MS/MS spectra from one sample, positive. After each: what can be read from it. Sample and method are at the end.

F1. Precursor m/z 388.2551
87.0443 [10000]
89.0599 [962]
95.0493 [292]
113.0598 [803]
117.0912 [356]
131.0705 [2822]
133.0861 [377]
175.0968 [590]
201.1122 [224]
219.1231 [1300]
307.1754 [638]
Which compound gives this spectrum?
[M+NH4]+ of C16H34O9; best candidate, uncertain: Octaethylene glycol, OCCOCCOCCOCCOCCOCCOCCOCCO. Retention 4.3 min.
Peaks:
- 307.1754 C14H27O7+ (loss of C2H11NO2)
- 175.0968 C8H15O4+
- 131.0705 C6H11O3+
- 113.0598 C6H9O2+
- 89.0599 C4H9O2+
- 87.0443 C4H7O2+
Structure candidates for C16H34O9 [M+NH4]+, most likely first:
- Octaethylene glycol, OCCOCCOCCOCCOCCOCCOCCOCCO (0.59)
- none of these (0.41)

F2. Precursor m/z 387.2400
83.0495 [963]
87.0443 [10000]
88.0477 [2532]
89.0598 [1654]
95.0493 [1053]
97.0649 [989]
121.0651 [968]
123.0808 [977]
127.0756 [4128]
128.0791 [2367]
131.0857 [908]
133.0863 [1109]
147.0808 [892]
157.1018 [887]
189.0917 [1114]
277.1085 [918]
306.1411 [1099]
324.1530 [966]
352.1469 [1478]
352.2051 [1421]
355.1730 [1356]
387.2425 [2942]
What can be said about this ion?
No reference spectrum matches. No confident formula. Low-mass fragments fit 157.1018 C12H13+, 133.0863 C6H13O3+, 131.0857 C10H11+, 127.0756 C7H11O2+, 123.0808 C8H11O+, 121.0651 C8H9O+, 97.0649 C6H9O+, 95.0493 C6H7O+, 89.0598 C4H9O2+, 87.0443 C4H7O2+, 83.0495 C5H7O+. Often a marker: 89.0598 (polyethylene glycol unit); isomers are possible. Retention 4.3 min.

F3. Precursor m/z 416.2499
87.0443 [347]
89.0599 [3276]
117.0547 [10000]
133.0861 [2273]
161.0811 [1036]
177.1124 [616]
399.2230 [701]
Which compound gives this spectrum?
Tentatively COC(=O)COCCOCCOCCOCCOCCOCCOCCO or a related isomer (C17H34O10, [M+NH4]+). Retention 4.3 min.
Peaks:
- 399.2230 C17H35O10+ (loss of NH3)
- 177.1124 C8H17O4+
- 161.0811 C7H13O4+
- 133.0861 C6H13O3+
- 117.0547 C5H9O3+
- 89.0599 C4H9O2+
Structure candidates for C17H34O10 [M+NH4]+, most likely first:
- COC(=O)COCCOCCOCCOCCOCCOCCOCCO (0.38)
- none of these (0.62)

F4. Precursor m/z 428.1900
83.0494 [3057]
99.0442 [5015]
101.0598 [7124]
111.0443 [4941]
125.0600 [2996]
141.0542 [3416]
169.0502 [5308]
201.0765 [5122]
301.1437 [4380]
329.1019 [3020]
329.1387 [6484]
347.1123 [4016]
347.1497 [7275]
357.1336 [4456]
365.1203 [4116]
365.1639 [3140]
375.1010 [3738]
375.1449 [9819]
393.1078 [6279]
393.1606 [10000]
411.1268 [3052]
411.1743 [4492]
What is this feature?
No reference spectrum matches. No confident formula. Low-mass fragments fit 125.0600 C7H9O2+, 111.0443 C6H7O2+, 101.0598 C5H9O2+, 99.0442 C5H7O2+, 83.0494 C5H7O+. Retention 4.3 min.

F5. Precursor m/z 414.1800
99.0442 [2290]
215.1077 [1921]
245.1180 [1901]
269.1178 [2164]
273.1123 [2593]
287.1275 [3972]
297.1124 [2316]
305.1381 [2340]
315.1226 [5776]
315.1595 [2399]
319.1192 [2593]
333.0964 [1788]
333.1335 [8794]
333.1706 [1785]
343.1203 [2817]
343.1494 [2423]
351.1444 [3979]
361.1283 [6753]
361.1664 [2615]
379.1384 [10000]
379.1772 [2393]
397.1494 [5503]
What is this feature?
Reads as metal adduct ion. Retention 4.3 min.

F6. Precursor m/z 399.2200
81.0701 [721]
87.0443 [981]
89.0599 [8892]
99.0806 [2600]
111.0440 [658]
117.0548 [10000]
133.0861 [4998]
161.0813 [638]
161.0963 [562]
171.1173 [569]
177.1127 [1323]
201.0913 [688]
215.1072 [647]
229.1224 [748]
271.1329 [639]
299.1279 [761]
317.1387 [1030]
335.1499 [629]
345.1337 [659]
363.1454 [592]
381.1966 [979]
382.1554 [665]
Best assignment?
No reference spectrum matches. Formula candidates: C21H35O5S+ 0.31. Low-mass fragments fit 171.1173 C13H15+, 161.0813 C7H13O4+, 133.0861 C6H13O3+, 117.0548 C5H9O3+, 111.0440 C6H7O2+, 99.0806 C6H11O+, 89.0599 C4H9O2+, 87.0443 C4H7O2+, 81.0701 C6H9+. Often a marker: 133.0861 (polyethylene glycol unit), 89.0599 (polyethylene glycol unit); isomers are possible. Retention 4.4 min.

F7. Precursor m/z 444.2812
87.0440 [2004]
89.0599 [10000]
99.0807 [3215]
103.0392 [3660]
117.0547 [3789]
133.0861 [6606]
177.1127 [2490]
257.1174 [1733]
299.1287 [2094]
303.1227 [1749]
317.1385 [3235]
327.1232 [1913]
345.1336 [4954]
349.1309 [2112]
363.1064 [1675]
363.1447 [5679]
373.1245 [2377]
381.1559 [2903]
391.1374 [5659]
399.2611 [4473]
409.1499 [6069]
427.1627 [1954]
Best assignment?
Best ion formula, uncertain: C19H42NO10+. Some main peaks are unassigned, so the spectrum may be mixed. Retention 4.4 min.

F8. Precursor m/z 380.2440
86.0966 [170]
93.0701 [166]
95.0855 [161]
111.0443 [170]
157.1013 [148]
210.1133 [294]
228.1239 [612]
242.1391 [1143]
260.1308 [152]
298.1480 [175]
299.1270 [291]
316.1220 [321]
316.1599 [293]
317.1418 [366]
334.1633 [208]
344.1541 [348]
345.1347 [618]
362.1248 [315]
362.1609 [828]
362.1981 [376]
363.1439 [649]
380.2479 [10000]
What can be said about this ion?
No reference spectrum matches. No confident formula. Low-mass fragments fit 157.1013 C12H13+, 111.0443 C6H7O2+, 95.0855 C7H11+, 93.0701 C7H9+, 86.0966 C5H12N+. Retention 4.4 min.

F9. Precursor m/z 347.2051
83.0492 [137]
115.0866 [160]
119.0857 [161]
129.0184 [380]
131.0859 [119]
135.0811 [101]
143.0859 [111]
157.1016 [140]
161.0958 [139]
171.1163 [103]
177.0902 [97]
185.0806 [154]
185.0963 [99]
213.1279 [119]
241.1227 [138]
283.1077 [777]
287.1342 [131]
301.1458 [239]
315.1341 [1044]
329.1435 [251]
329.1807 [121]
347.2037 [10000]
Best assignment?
Ion formula C15H32NaO7+; adduct and structure open. This ion alone may not settle the call. Retention 4.4 min.

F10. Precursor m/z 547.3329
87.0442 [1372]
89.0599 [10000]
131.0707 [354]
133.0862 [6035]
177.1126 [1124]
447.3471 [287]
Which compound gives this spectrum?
[M+H]+ of C24H50O13, probably dodecaethylene glycol, OCCOCCOCCOCCOCCOCCOCCOCCOCCOCCOCCOCCO. Retention 4.4 min.
Peaks:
- 177.1126 C8H17O4+ (*CCOCCOCCOCCO)
- 133.0862 C6H13O3+ (*CCOCCOCCO)
- 89.0599 C4H9O2+ (*CCOCCO)
- 87.0442 C4H7O2+
Structure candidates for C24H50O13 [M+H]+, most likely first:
- dodecaethylene glycol, OCCOCCOCCOCCOCCOCCOCCOCCOCCOCCOCCOCCO (0.84)
- none of these (0.16)

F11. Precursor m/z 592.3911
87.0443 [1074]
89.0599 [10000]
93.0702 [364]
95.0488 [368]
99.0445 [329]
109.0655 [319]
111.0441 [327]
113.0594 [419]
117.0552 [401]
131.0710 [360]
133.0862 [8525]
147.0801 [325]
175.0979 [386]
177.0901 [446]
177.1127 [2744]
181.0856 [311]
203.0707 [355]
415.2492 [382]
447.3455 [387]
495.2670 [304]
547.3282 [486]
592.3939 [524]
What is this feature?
Likely formula C26H54O13 ([M+NH4]+, ion C26H58NO13+). Retention 4.4 min.
Peaks:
- 592.3939 C26H58NO13+ precursor
- 177.1127 C8H17O4+
- 133.0862 C6H13O3+
- 117.0552 C5H9O3+
- 113.0594 C6H9O2+
- 89.0599 C4H9O2+
- 87.0443 C4H7O2+
Structure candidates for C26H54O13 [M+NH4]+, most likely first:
- CCOCCOCCOCCOCCOCCOCCOCCOCCOCCOCCOCCOCCO (0.30)
- OCCOCCOCCOCCOCCOCCCCOCCOCCOCCOCCOCCOCCO (0.05)
- none of these (0.65)

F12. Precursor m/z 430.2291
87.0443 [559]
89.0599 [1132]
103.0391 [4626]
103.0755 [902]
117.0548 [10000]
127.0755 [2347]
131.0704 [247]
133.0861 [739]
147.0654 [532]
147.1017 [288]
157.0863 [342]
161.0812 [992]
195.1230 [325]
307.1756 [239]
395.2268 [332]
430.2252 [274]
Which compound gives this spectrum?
[M+NH4]+ of C17H32O11, probably COC(=O)COCCOCCOCCOCCOCCOCCOCC(=O)O. Retention 4.4 min.
Peaks:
- 430.2252 C17H36NO11+ precursor
- 161.0812 C7H13O4+ (*CCOCCOCC(=O)OC)
- 147.0654 C6H11O4+
- 133.0861 C6H13O3+
- 127.0755 C7H11O2+
- 117.0548 C5H9O3+ (*CCOCC(=O)OC)
- 103.0755 C5H11O2+
- 103.0391 C4H7O3+
- 89.0599 C4H9O2+
- 87.0443 C4H7O2+
Structure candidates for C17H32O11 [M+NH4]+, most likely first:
- COC(=O)COCCOCCOCCOCCOCCOCCOCC(=O)O (0.73)
- none of these (0.27)

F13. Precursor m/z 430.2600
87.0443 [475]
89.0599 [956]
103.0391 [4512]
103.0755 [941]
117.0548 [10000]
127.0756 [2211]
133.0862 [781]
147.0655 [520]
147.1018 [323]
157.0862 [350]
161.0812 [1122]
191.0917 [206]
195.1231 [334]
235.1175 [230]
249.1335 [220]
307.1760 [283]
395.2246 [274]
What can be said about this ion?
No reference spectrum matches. Formula candidates: C25H36NO5+ 0.64. Assuming C25H36NO5+: fragment formulas: 161.0812 C7H13O4+, 147.0655 C6H11O4+, 127.0756 C7H11O2+, 117.0548 C5H9O3+, 103.0755 C5H11O2+, 103.0391 C4H7O3+, 87.0443 C4H7O2+. Retention 4.4 min.

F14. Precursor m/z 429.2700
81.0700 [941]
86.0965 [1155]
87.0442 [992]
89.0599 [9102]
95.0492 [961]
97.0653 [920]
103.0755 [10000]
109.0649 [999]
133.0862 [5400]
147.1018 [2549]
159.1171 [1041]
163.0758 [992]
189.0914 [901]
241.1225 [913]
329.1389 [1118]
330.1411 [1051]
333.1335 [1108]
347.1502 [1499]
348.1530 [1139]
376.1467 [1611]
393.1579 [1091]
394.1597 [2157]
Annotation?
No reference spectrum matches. No confident formula. Low-mass fragments fit 159.1171 C12H15+, 147.1018 C7H15O3+, 133.0862 C6H13O3+, 109.0649 C7H9O+, 103.0755 C5H11O2+, 97.0653 C6H9O+, 95.0492 C6H7O+, 89.0599 C4H9O2+, 87.0442 C4H7O2+, 86.0965 C5H12N+, 81.0700 C6H9+. Often a marker: 133.0862 (polyethylene glycol unit), 89.0599 (polyethylene glycol unit); isomers are possible. Retention 4.5 min.

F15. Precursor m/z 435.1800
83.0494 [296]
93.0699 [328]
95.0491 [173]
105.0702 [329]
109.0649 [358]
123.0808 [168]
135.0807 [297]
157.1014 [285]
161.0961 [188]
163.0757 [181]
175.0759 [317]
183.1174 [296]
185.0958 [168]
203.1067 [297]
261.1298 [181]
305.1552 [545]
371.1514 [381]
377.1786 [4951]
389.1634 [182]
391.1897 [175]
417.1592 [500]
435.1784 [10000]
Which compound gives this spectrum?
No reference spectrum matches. No confident formula. Low-mass fragments fit 157.1014 C12H13+, 135.0807 C9H11O+, 109.0649 C7H9O+, 105.0702 C8H9+, 93.0699 C7H9+, 83.0494 C5H7O+. Retention 4.5 min.

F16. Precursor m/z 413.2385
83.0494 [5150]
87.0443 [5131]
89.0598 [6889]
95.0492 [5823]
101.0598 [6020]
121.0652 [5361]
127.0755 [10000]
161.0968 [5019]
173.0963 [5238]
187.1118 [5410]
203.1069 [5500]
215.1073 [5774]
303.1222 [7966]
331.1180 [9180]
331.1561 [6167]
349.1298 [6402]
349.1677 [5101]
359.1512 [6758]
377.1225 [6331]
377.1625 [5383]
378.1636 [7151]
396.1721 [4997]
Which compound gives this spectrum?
Best ion formula, uncertain: C18H37O10+. This ion alone may not settle the call. Retention 4.5 min.
Peaks:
- 215.1073 C14H15O2+
- 203.1069 C13H15O2+
- 187.1118 C13H15O+
- 173.0963 C12H13O+
- 161.0968 C11H13O+
- 127.0755 C7H11O2+
- 121.0652 C8H9O+
- 101.0598 C5H9O2+
- 95.0492 C6H7O+
- 89.0598 C4H9O2+
- 87.0443 C4H7O2+
- 83.0494 C5H7O+

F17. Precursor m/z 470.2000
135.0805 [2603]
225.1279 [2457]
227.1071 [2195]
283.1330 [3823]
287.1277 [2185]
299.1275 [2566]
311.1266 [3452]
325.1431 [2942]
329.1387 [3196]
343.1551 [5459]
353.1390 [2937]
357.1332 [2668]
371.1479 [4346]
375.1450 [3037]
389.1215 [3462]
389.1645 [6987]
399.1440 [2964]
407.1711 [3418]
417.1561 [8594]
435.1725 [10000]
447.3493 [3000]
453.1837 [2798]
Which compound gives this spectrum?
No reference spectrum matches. No confident formula. Low-mass fragments fit 135.0805 C9H11O+. Retention 4.5 min.

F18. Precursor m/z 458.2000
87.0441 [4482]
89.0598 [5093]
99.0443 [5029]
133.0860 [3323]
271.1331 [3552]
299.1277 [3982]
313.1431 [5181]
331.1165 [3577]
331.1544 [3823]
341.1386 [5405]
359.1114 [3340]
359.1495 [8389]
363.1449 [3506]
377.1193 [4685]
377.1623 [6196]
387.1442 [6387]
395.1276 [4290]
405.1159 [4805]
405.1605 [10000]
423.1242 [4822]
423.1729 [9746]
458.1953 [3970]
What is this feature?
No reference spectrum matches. No confident formula. Low-mass fragments fit 133.0860 C6H13O3+, 99.0443 C5H7O2+, 89.0598 C4H9O2+, 87.0441 C4H7O2+. Often a marker: 133.0860 (polyethylene glycol unit), 89.0598 (polyethylene glycol unit); isomers are possible. Retention 4.5 min.

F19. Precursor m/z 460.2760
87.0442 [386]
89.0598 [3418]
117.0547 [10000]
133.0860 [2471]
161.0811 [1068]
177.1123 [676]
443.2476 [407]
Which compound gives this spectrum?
[M+NH4]+ of C19H38O11, probably COC(=O)COCCOCCOCCOCCOCCOCCOCCOCCO. Retention 4.5 min.
Peaks:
- 177.1123 C8H17O4+ (*CCOCCOCCOCCO)
- 161.0811 C7H13O4+
- 133.0860 C6H13O3+ (*CCOCCOCCO)
- 117.0547 C5H9O3+
- 89.0598 C4H9O2+ (*CCOCCO)
Structure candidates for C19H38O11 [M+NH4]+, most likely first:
- COC(=O)COCCOCCOCCOCCOCCOCCOCCOCCO (0.74)
- O=C(O)CCOCCOCCOCCOCCOCCOCCOCCOCCO (0.05)
- none of these (0.21)

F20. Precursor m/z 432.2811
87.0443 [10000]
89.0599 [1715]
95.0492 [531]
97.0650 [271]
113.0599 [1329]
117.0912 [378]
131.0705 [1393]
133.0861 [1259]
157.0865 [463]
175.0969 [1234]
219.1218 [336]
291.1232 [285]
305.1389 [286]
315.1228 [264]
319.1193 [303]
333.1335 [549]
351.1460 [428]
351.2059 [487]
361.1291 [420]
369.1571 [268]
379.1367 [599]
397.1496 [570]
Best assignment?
[M+NH4]+ of C18H38O10, probably Nonaethylene glycol, OCCOCCOCCOCCOCCOCCOCCOCCOCCO. Retention 4.6 min.
Peaks:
- 175.0969 C8H15O4+
- 157.0865 C8H13O3+
- 133.0861 C6H13O3+ (*CCOCCOCCO)
- 131.0705 C6H11O3+
- 113.0599 C6H9O2+
- 95.0492 C6H7O+
- 89.0599 C4H9O2+ (*CCOCCO)
- 87.0443 C4H7O2+
Structure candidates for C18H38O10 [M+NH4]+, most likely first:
- Nonaethylene glycol, OCCOCCOCCOCCOCCOCCOCCOCCOCCO (0.76)
- none of these (0.24)

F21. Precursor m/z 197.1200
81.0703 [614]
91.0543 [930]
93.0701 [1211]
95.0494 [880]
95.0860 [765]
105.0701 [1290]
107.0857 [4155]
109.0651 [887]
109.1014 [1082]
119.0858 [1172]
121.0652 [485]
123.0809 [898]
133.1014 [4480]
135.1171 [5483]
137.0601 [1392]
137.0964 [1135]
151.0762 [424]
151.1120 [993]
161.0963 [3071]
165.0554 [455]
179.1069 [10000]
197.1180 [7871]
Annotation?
Likely formula C11H16O3 ([M+H]+, ion C11H17O3+). Retention 4.6 min.
Peaks:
- 197.1180 C11H17O3+ precursor
- 179.1069 C11H15O2+ (loss of H2O)
- 161.0963 C11H13O+ (loss of 2 H2O)
- 151.1120 C10H15O+ (loss of CH2O2)
- 151.0762 C9H11O2+ (loss of C2H6O)
- 137.0964 C9H13O+ (loss of C2H4O2)
- 137.0601 C8H9O2+ (loss of C3H8O)
- 135.1171 C10H15+ (loss of CH2O3)
- 133.1014 C10H13+ (loss of CH2O2 + H2O)
- 123.0809 C8H11O+ (loss of C3H6O2)
- 121.0652 C8H9O+ (loss of C3H8O2)
- 119.0858 C9H11+ (loss of C2H6O3)
- 109.1014 C8H13+ (loss of C3H4O3)
- 109.0651 C7H9O+ (loss of C4H8O2)
- 107.0857 C8H11+ (loss of C3H6O3)
- 105.0701 C8H9+ (loss of C3H8O3)
- 95.0860 C7H11+
- 95.0494 C6H7O+
- 93.0701 C7H9+
- 91.0543 C7H7+
- 81.0703 C6H9+
Structure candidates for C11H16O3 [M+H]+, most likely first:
- Loliolide, CC1(C)CC(O)CC2(C)OC(=O)C=C12 (0.29)
- none of these (0.71)

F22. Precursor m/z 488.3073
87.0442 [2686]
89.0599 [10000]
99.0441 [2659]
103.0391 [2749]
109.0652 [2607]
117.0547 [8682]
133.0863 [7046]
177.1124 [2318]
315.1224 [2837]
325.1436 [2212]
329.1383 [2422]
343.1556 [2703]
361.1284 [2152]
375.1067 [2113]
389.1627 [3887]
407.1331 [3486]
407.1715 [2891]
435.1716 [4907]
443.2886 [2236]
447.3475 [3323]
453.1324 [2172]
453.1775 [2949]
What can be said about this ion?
Likely formula C21H42O11 ([M+NH4]+, ion C21H46NO11+). A better scan would help confirm this. Retention 4.6 min.
Peaks:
- 177.1124 C8H17O4+
- 133.0863 C6H13O3+
- 117.0547 C5H9O3+
- 109.0652 C7H9O+
- 103.0391 C4H7O3+
- 99.0441 C5H7O2+
- 89.0599 C4H9O2+
- 87.0442 C4H7O2+
Structure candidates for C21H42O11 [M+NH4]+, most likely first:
- OCCOCCOCCOCCOCCOCCOCCOCCOCCOCC1CO1 (0.11)
- CCOC(=O)CCOCCOCCOCCOCCOCCOCCOCCOCCO (0.08)
- none of these (0.81)

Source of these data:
Source given for the study: environmental samples
Mass spectrometer: Q Exactive
Sample: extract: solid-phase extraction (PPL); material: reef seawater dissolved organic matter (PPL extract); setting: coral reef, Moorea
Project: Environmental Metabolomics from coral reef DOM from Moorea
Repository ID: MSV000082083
